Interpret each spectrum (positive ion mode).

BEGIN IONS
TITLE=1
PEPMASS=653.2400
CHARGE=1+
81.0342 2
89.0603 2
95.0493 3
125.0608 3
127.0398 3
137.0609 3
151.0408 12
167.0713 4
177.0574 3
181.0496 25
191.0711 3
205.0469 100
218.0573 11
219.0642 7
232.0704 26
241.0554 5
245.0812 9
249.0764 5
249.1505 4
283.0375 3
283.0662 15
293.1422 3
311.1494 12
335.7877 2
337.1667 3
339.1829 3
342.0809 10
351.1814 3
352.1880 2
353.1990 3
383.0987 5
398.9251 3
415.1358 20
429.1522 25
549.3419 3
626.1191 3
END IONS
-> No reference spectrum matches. Ranked ion formulas (unconfirmed): C26H41N2O17+ (97% of fragment height). RT = 176 s

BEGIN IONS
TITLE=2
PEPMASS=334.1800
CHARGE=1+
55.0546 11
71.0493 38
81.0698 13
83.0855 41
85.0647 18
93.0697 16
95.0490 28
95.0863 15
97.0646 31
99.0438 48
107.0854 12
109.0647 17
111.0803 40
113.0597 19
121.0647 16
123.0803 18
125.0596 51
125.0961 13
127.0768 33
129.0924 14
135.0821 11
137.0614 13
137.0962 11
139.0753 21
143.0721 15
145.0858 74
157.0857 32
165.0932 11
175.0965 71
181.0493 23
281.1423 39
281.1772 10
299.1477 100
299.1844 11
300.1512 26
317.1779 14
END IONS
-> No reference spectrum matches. No formula scored well. Low-mass fragments fit 107.0854 C8H11+, 95.0863 C7H11+, 93.0697 C7H9+, 83.0855 C6H11+, 81.0698 C6H9+, 55.0546 C4H7+. RT = 170 s

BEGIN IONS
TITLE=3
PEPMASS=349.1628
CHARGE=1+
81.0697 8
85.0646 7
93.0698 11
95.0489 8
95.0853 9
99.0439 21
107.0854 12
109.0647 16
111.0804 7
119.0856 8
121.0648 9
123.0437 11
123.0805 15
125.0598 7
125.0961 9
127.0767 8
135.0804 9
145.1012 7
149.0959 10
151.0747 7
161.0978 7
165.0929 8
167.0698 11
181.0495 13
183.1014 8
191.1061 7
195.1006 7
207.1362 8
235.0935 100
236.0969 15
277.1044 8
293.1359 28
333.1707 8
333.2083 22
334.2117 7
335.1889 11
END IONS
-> Ion formula probably C19H25O6+. Another ion of the same compound would help confirm this. Some main peaks are unassigned, so the spectrum may be mixed. RT = 176 s

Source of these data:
Species: Homo sapiens
MS platform: Q Exactive
Study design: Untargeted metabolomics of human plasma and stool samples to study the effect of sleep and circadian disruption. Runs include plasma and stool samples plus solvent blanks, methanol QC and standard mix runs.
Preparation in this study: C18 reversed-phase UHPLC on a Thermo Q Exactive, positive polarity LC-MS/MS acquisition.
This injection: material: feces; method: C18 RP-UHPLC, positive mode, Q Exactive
Title: ONR HumanStudy
